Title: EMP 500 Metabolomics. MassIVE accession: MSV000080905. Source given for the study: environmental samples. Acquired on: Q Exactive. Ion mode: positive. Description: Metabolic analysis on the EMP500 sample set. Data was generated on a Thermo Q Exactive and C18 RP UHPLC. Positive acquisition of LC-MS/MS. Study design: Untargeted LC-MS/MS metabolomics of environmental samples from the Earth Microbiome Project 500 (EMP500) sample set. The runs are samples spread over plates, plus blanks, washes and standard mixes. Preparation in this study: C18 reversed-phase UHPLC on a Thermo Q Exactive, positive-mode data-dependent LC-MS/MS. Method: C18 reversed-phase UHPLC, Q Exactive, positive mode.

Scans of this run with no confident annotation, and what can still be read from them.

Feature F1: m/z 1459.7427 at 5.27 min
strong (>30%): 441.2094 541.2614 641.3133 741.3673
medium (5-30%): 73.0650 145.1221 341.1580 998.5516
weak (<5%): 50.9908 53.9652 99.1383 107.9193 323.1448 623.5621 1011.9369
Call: Ion formula probably C70H116NaO30+. This ion alone may not settle the call. Some main peaks are unassigned, so the spectrum may be mixed.

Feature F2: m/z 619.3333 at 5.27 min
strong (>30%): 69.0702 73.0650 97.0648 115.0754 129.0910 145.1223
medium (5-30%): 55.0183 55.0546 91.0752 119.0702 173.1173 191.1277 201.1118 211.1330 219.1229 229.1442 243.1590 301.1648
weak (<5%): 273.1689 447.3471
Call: Fragments with one fitting formula: 145.1223 C8H17O2+, 129.0910 C7H13O2+, 119.0702 C5H11O3+, 115.0754 C6H11O2+, 97.0648 C6H9O+, 91.0752 C4H11O2+, 73.0650 C4H9O+, 69.0702 C5H9+, 55.0546 C4H7+, 55.0183 C3H3O+. Formula candidates: C30H51O13+ (score 0.33, explains 100%).

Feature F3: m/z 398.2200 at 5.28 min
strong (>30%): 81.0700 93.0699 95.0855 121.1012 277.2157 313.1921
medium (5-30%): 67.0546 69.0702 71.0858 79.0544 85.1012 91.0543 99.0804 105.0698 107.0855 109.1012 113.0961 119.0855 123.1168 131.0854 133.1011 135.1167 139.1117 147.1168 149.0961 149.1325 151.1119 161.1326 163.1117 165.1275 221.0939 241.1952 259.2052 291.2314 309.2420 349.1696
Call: Fragments with one fitting formula: 165.1275 C11H17O+, 161.1326 C12H17+, 151.1119 C10H15O+, 149.1325 C11H17+, 149.0961 C10H13O+, 147.1168 C11H15+, 139.1117 C9H15O+, 135.1167 C10H15+, 133.1011 C10H13+, 131.0854 C10H11+, 123.1168 C9H15+, 121.1012 C9H13+, 119.0855 C9H11+, 113.0961 C7H13O+, 109.1012 C8H13+, 107.0855 C8H11+, 105.0698 C8H9+, 95.0855 C7H11+, 93.0699 C7H9+, 91.0543 C7H7+, 85.1012 C6H13+, 81.0700 C6H9+, 79.0544 C6H7+, 71.0858 C5H11+, 69.0702 C5H9+, 67.0546 C5H7+.

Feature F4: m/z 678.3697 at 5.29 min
strong (>30%): 115.0753 [C6H11O2+] 143.0703 [C7H11O3+]
medium (5-30%): 73.0651 [C4H9O+] 243.1225 [C12H19O5+]
weak (<5%): 80.9481 93.0706 101.0599 [C5H9O2+] 121.1010 133.0858 [C6H13O3+] 146.0100 242.2571 301.1649 343.1792 505.9398 514.0327
Call: Likely formula C32H52O14 ([M+NH4]+, ion C32H56NO14+). Confidence 0.78.
Chance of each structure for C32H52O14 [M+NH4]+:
- 10% CC(=O)OC(C(=O)OC(C(=O)OC(C(=O)OC(C(=O)OC(C(=O)OC(C(=O)O)C(C)C)C(C)C)C(C)C)C(C)C)C(C)C)C(C)C (in silico)
- 90% not listed

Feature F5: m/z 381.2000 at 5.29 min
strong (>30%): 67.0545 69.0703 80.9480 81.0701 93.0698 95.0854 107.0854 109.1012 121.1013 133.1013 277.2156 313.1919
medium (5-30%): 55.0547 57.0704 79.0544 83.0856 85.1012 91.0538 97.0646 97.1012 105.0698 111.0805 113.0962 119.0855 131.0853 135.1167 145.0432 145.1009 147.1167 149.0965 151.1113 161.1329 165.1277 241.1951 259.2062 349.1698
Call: Fragments with one fitting formula: 165.1277 C11H17O+, 161.1329 C12H17+, 149.0965 C10H13O+, 147.1167 C11H15+, 145.1009 C11H13+, 135.1167 C10H15+, 133.1013 C10H13+, 131.0853 C10H11+, 121.1013 C9H13+, 119.0855 C9H11+, 113.0962 C7H13O+, 111.0805 C7H11O+, 109.1012 C8H13+, 107.0854 C8H11+, 105.0698 C8H9+, 97.1012 C7H13+, 95.0854 C7H11+, 93.0698 C7H9+, 91.0538 C7H7+, 85.1012 C6H13+, 83.0856 C6H11+, 81.0701 C6H9+, 79.0544 C6H7+, 69.0703 C5H9+, 67.0545 C5H7+, 57.0704 C4H9+, 55.0547 C4H7+.

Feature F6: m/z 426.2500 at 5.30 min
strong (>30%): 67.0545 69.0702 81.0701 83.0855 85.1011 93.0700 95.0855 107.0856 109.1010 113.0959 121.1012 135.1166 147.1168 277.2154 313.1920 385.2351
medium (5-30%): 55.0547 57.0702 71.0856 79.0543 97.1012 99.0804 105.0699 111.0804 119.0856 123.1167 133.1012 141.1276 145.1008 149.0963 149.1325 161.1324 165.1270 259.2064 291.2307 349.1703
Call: Fragments with one fitting formula: 161.1324 C12H17+, 149.1325 C11H17+, 149.0963 C10H13O+, 147.1168 C11H15+, 145.1008 C11H13+, 141.1276 C9H17O+, 135.1166 C10H15+, 133.1012 C10H13+, 123.1167 C9H15+, 121.1012 C9H13+, 119.0856 C9H11+, 109.1010 C8H13+, 107.0856 C8H11+, 105.0699 C8H9+, 97.1012 C7H13+, 95.0855 C7H11+, 93.0700 C7H9+, 85.1011 C6H13+, 83.0855 C6H11+, 81.0701 C6H9+, 79.0543 C6H7+, 71.0856 C5H11+, 69.0702 C5H9+, 67.0545 C5H7+, 57.0702 C4H9+, 55.0547 C4H7+. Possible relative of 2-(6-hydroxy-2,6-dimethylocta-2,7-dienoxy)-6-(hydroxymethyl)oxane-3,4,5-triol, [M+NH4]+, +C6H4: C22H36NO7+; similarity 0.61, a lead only.

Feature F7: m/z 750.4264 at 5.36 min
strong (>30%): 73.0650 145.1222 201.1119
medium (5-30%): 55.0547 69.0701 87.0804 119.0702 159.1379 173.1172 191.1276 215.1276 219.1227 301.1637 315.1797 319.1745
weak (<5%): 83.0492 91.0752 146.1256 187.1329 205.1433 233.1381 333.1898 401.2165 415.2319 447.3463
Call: Formula candidates: C36H64NO15+ (score 0.55, explains 100%). Top candidate: [M+NH4]+ of C36H60O15. If C36H64NO15+: main product ions: 319.1745 C15H27O7+, 315.1797 C16H27O6+, 301.1637 C15H25O6+, 219.1227 C10H19O5+, 215.1276 C11H19O4+, 201.1119 C10H17O4+, 191.1276 C9H19O4+, 173.1172 C9H17O3+, 159.1379 C9H19O2+, 145.1222 C8H17O2+, 119.0702 C5H11O3+, 87.0804 C5H11O+, 83.0492 C5H7O+, 73.0650 C4H9O+, 69.0701 C5H9+, 55.0547 C4H7+.

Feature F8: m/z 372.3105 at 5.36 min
strong (>30%): 57.0339 [C3H5O+] 67.0546 [C5H7+] 69.0701 [C5H9+] 71.0494 [C4H7O+] 73.0287 [C3H5O2+] 81.0700 [C6H9+] 83.0856 [C6H11+] 85.0647 [C5H9O+] 89.0597 93.0698 [C7H9+] 95.0854 [C7H11+] 107.0854 [C8H11+] 109.1013 [C8H13+] 121.1012 [C9H13+] 127.1118 [C8H15O+] 133.0860 133.1011 [C10H13+] 135.1167 [C10H15+] 149.0961 [C10H13O+] 149.1320 [C11H17+] 173.1173 [C9H17O3+] 277.2159 [C18H29O2+ (loss of C3H13NO2)] 291.2309 [C19H31O2+ (loss of C2H11NO2)]
medium (5-30%): 55.0547 [C4H7+] 71.0858 [C5H11+] 79.0543 [C6H7+] 97.1012 [C7H13+] 99.0803 [C6H11O+] 123.1168 [C9H15+] 125.0960 [C8H13O+] 139.1115 [C9H15O+] 147.1169 [C11H15+] 155.1062 [C9H15O2+] 161.1324 [C12H17+] 169.1586 [C11H21O+] 187.1328 [C10H19O3+]
Call: Likely formula C21H38O4 ([M+NH4]+, ion C21H42NO4+). Confidence 0.75.

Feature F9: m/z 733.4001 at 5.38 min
strong (>30%): 73.0650 [C4H9O+] 145.1223 [C8H17O2+] 201.1120 [C10H17O4+]
medium (5-30%): 55.0547 [C4H7+] 69.0702 [C5H9+] 87.0804 [C5H11O+] 91.0753 [C4H11O2+] 119.0703 [C5H11O3+] 159.1379 [C9H19O2+] 173.1175 [C9H17O3+] 191.1272 [C9H19O4+] 215.1283 [C11H19O4+] 219.1225 [C10H19O5+] 233.1381 [C11H21O5+] 301.1635 [C15H25O6+] 315.1786 [C16H27O6+] 319.1746 [C15H27O7+]
weak (<5%): 59.0608 71.0493 83.0493 133.0856 143.1067 273.1685 401.2160 447.3462
Call: Ion formula probably C36H61O15+. Class: Peptidomimetics. Confidence 0.58.

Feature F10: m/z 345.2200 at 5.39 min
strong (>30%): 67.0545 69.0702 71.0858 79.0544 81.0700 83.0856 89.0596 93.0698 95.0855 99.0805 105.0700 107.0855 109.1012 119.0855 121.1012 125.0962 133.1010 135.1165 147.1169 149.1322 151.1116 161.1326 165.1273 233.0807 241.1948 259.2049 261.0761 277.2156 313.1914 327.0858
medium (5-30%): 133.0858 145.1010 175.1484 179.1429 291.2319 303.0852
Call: Fragments with one fitting formula: 161.1326 C12H17+, 149.1322 C11H17+, 147.1169 C11H15+, 145.1010 C11H13+, 135.1165 C10H15+, 133.1010 C10H13+, 125.0962 C8H13O+, 121.1012 C9H13+, 119.0855 C9H11+, 109.1012 C8H13+, 107.0855 C8H11+, 105.0700 C8H9+, 99.0805 C6H11O+, 95.0855 C7H11+, 93.0698 C7H9+, 89.0596 C4H9O2+, 83.0856 C6H11+, 81.0700 C6H9+, 79.0544 C6H7+, 71.0858 C5H11+, 69.0702 C5H9+, 67.0545 C5H7+. Often a marker: 89.0596 (polyethylene glycol unit); isomers are possible.

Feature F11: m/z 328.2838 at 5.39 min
strong (>30%): 67.0545 [C5H7+] 69.0702 [C5H9+] 81.0700 [C6H9+] 89.0598 95.0854 [C7H11+] 109.1011 [C8H13+] 135.1168 [C10H15+] 153.1272 [C10H17O+] 279.2312 [C18H31O2+ (loss of CH7NO)]
medium (5-30%): 55.0547 [C4H7+] 71.0857 [C5H11+] 73.0287 [C3H5O2+] 79.0544 [C6H7+] 80.9479 82.9451 83.0856 [C6H11+] 93.0698 [C7H9+] 97.1011 [C7H13+] 99.0804 [C6H11O+] 107.0855 [C8H11+] 121.1011 [C9H13+] 123.1168 [C9H15+] 125.0961 [C8H13O+] 133.0858 135.0802 [C9H11O+] 137.1324 [C10H17+] 147.1167 [C11H15+] 149.1319 [C11H17+] 151.1480 [C11H19+] 163.1484 [C12H19+] 173.1322 [C13H17+] 233.2264 [C17H29+ (loss of C2H9NO3)] 243.2103 [C18H27+ (loss of CH11NO3)] 261.2211 [C18H29O+ (loss of CH9NO2)] 280.2351 311.2571 [C19H35O3+ (loss of NH3)]
Call: Likely formula C19H34O3 ([M+NH4]+, ion C19H38NO3+). Confidence 0.88.

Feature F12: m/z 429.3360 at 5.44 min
strong (>30%): 69.0702 [C5H9+]
medium (5-30%): 57.0703 [C4H9+] 81.0700 [C6H9+] 83.0856 [C6H11+] 93.0698 [C7H9+] 95.0855 [C7H11+] 107.0855 [C8H11+] 109.1012 [C8H13+] 125.1324 [C9H17+] 147.1169 [C11H15+] 149.1324 [C11H17+] 173.0960 [C12H13O+] 191.1066 [C12H15O2+] 241.1950 [C18H25+] 269.1896 [C19H25O+] 287.2003 [C19H27O2+] 393.3153 [C28H41O+ (loss of 2 H2O)] 411.3252 [C28H43O2+ (loss of H2O)]
weak (<5%): 55.0547 67.0545 [C5H7+] 119.0855 121.1011 [C9H13+] 123.1166 131.0854 133.1009 [C10H13+] 135.1166 [C10H15+] 139.0753 145.1009 157.1012 159.1167 171.1166 175.1117 [C12H15O+] 185.1322 251.1792 285.1840 [C19H25O2+] 365.2807
Call: Tentatively Ergosterol peroxide, CC(C)C(C)C=CC(C)C1CCC2C1(C)CCC1C23C=CC2(CC(O)CCC12C)OO3 (C28H44O3, [M+H]+). Confidence 0.68.
Chance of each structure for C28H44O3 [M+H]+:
- 68% Ergosterol peroxide, CC(C)C(C)C=CC(C)C1CCC2C1(C)CCC1C23C=CC2(CC(O)CCC12C)OO3
- 8% 3beta,5alpha-dihydroxyergosta-7,22-dien-6-one, CC(C)C(C)C=CC(C)C1CCC2C3=CC(=O)C4(O)CC(O)CCC4(C)C3CCC21C
- 6% CC(C)C(C)C=CC(C)C1CCC2C3C4=CC5(CC(O)CCC5(C)C3CCC12C)OO4
- 4% CC1=C(C2C=C3C(CCC4(C)C3CCC4C(C)C=CC(C)C(C)C)OO2)CC(O)CC1
- 14% not listed

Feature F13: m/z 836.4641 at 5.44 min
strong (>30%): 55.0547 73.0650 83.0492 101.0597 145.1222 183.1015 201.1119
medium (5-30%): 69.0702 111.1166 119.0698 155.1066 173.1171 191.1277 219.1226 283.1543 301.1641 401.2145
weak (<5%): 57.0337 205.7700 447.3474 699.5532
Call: Fragments with one fitting formula: 155.1066 C9H15O2+, 119.0698 C5H11O3+, 111.1166 C8H15+, 101.0597 C5H9O2+, 83.0492 C5H7O+, 73.0650 C4H9O+, 69.0702 C5H9+, 55.0547 C4H7+.

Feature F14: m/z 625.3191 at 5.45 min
strong (>30%): 80.9479 325.1609 [C15H26NaO6+] 425.2131 [C20H34NaO8+] 525.2682 625.3192 [C30H50NaO12+ precursor]
medium (5-30%): 132.0258 164.8765 196.8647 239.7901 281.7383 402.1878 429.4915 526.2690
weak (<5%): 59.0609
Call: Ion formula probably C30H50NaO12+. This ion alone may not settle the call. Confidence 0.79.

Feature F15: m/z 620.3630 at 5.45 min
strong (>30%): 57.0703 [C4H9+] 85.0648 [C5H9O+] 185.1173 [C10H17O3+]
medium (5-30%): 73.0651 [C4H9O+] 103.0756 [C5H11O2+] 145.1225 [C8H17O2+] 157.1222 [C9H17O2+] 201.1121 [C10H17O4+] 285.1689 [C15H25O5+]
weak (<5%): 175.1333 301.1621
Call: Likely formula C30H50O12 ([M+NH4]+, ion C30H54NO12+). Confidence 0.71.

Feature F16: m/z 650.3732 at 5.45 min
strong (>30%): 73.0650 [C4H9O+ (*C(O)C(C)C)] 133.0859 [C6H13O3+ (*OC(C(=O)OC)C(C)C)] 145.1223 [C8H17O2+] 201.1118 [C10H17O4+ (*C(=O)C(OC(=O)C(O)C(C)C)C(C)C)]
medium (5-30%): 233.1379 [C11H21O5+ (*OC(C(=O)OC(C(=O)OC)C(C)C)C(C)C)] 301.1631 [C15H25O6+ (*C(=O)C(OC(=O)C(OC(=O)C(O)C(C)C)C(C)C)C(C)C)]
weak (<5%): 55.0547 95.8775 105.0907 115.0754 187.1322 [C10H19O3+] 205.1420 253.3112 328.3590 333.1901 [C16H29O7+ (*OC(C(=O)OC(C(=O)OC(C(=O)OC)C(C)C)C(C)C)C(C)C)] 469.5436 603.2477
Call: Likely COC(=O)C(OC(=O)C(OC(=O)C(OC(=O)C(OC(=O)C(OC(=O)C(O)C(C)C)C(C)C)C(C)C)C(C)C)C(C)C)C(C)C (C31H52O13, [M+NH4]+). Confidence 0.80.
Chance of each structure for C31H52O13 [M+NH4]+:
- 80% COC(=O)C(OC(=O)C(OC(=O)C(OC(=O)C(OC(=O)C(OC(=O)C(O)C(C)C)C(C)C)C(C)C)C(C)C)C(C)C)C(C)C
- 20% not listed
